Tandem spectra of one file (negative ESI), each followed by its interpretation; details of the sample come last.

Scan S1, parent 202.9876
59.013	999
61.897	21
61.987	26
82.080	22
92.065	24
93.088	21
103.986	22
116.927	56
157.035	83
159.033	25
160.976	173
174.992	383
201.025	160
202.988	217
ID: Neutral losses: CO to 174.992, C2H2O to 160.976. No confident formula. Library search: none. RT = 3.7 min CE 24.

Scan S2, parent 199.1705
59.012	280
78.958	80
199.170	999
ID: Tentative composition C12H23O2-. A better scan would help confirm this. RT = 3.7 min CE 24.

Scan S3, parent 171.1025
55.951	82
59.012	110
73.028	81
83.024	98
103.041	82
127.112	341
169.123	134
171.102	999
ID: Neutral losses: CO2 to 127.112. No confident formula. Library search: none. The spectrum may be mixed. RT = 3.7 min CE 24.

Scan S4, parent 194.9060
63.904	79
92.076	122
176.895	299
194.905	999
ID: Reads as inorganic or metal-containing ion. A better scan would help confirm this. Estimated probability 0.78. RT = 3.7 min CE 24.

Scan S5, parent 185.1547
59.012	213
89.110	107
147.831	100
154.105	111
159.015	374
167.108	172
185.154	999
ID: Tentative composition C11H21O2-. A better scan would help confirm this. RT = 3.7 min CE 24.

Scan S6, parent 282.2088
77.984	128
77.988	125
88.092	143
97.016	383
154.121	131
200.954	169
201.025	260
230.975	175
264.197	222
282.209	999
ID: Neutral losses: H2O to 264.197. Tentative composition C16H28NO3-. A better scan would help confirm this. RT = 3.7 min CE 24.

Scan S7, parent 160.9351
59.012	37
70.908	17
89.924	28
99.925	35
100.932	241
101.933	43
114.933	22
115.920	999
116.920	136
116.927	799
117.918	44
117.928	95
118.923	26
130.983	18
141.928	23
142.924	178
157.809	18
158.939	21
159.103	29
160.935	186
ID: Reads as inorganic or metal-containing ion. Estimated probability 0.80. RT = 3.8 min CE 24.

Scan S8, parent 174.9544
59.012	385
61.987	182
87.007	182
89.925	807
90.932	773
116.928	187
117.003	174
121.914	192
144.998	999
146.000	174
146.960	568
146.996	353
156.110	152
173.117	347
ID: Reads as inorganic or metal-containing ion. Estimated probability 0.80. RT = 3.8 min CE 24.

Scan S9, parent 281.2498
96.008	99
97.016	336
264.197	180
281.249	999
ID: Tentative composition C18H33O2-. A better scan would help confirm this. RT = 3.8 min CE 24.

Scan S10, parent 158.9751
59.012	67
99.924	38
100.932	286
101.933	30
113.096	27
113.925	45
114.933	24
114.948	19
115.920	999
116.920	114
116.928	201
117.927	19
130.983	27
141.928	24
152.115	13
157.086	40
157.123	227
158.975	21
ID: Reads as inorganic or metal-containing ion. Estimated probability 0.80. RT = 3.8 min CE 24.

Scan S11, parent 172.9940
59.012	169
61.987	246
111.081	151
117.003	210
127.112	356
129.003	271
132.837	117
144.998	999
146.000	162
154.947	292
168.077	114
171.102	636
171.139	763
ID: Neutral losses: CO to 144.998, CO2 to 129.003. No confident formula. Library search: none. RT = 3.8 min CE 24.

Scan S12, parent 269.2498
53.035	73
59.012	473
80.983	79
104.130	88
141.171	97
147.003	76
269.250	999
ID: The ion is C17H33O2-. A better scan would help confirm this. The spectrum may be mixed. RT = 3.8 min CE 24.

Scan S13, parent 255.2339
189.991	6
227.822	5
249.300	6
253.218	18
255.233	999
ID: The ion is C16H31O2-. RT = 3.8 min CE 24.

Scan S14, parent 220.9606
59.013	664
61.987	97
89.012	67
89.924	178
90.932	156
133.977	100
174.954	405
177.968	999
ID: Reads as inorganic or metal-containing ion. Estimated probability 0.80. RT = 3.9 min CE 24.

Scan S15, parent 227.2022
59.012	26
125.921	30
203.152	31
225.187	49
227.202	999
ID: Tentative composition C14H27O2-. RT = 3.9 min CE 24.

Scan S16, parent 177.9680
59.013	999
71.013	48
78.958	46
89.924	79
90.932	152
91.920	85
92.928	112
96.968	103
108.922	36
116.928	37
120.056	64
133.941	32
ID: Reads as inorganic or metal-containing ion. Estimated probability 0.80. RT = 3.9 min CE 24.

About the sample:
Source: Homo sapiens
Instrument: Thermo Q Exactive Orbitrap
Strain: THP1
Genotype: IFITM3 overexpression
Material: cultured cells
Run details: group: THP1 Oe-IFITM3; chromatography: Reversed phase; ACQUITY UPLC HSS T3 (150 x 2.1mm,1.8um)
Study: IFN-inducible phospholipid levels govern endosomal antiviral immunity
